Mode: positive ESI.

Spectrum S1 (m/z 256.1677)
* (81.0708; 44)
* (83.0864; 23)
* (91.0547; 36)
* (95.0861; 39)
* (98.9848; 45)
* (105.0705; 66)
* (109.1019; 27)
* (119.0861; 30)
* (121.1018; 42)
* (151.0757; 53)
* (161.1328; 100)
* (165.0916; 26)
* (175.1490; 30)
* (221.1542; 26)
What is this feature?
Fragments with one fitting formula: 161.1328 C12H17+, 121.1018 C9H13+, 119.0861 C9H11+, 109.1019 C8H13+, 105.0705 C8H9+, 95.0861 C7H11+, 91.0547 C7H7+, 83.0864 C6H11+, 81.0708 C6H9+. Commonly read as 91.0547 (benzyl or tropylium), though other structures fit. Candidate ion formulas, none certain: C10H27NO4P+ 0.39. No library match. tR 16.3 min.

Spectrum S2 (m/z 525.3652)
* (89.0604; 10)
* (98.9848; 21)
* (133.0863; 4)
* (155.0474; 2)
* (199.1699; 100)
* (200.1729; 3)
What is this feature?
Ion formula probably C26H53O10+. tR 16.5 min.
Peak formulas, by exact mass: 89.0604: C4H9O2+; 199.1699: C12H23O2+

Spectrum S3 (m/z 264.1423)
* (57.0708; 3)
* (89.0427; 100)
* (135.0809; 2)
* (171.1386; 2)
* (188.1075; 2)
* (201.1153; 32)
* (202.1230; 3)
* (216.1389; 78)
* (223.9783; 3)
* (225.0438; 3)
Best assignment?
Ion formula probably C15H22NOS+. tR 16.6 min.
Peak formulas, by exact mass: 89.0427: C4H9S+; 201.1153: C13H15NO+•; 216.1389: C14H18NO+ (CH4S lost)

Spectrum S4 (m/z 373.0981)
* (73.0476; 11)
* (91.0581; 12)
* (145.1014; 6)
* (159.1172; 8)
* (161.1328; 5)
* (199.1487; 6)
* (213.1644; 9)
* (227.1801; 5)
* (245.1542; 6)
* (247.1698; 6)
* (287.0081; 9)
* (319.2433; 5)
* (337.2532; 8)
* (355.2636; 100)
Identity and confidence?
Fragments with one fitting formula: 161.1328 C12H17+, 159.1172 C12H15+, 145.1014 C11H13+. No formula scored well. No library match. tR 16.6 min.

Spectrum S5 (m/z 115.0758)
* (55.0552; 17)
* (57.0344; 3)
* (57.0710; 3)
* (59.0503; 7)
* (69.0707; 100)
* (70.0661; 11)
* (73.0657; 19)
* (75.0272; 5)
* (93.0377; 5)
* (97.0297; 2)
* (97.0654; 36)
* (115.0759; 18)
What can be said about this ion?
Losses from the precursor: H2O to 97.0654, C2H2O to 73.0657, CH2O2 to 69.0707, C2H4O2 to 55.0552. Fragments with one fitting formula: 73.0657 C4H9O+, 70.0661 C4H8N+, 69.0707 C5H9+, 59.0503 C3H7O+, 55.0552 C4H7+. No formula scored well. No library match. tR 16.7 min.

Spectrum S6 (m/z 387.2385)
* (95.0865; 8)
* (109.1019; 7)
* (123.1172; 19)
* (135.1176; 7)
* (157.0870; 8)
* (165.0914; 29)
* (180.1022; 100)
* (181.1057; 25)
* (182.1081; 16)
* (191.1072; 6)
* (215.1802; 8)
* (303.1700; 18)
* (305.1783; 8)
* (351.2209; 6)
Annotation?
Fragments with one fitting formula: 157.0870 C8H13O3+, 135.1176 C10H15+, 123.1172 C9H15+, 109.1019 C8H13+, 95.0865 C7H11+. No formula scored well. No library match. tR 16.8 min.

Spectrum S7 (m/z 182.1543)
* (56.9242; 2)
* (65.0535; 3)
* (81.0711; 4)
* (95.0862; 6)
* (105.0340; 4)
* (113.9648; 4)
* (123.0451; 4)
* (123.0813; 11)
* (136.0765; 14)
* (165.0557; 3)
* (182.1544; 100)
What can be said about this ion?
Ion formula probably C11H20NO+. tR 16.8 min.

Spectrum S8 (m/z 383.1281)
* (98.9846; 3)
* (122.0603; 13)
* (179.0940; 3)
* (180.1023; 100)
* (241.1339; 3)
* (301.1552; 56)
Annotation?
Candidate ion formulas, none certain: C17H23N2O6S+ 0.43. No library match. tR 16.9 min.

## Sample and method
Sample origin: Mus musculus
MS platform: Q-Exactive
Study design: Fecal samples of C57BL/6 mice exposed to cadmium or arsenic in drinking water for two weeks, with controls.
Material: feces
Medium: drinking water
Strain: C57BL/6
Time: 2 weeks exposure
Method: nanoLC Q-Exactive positive DDA
Data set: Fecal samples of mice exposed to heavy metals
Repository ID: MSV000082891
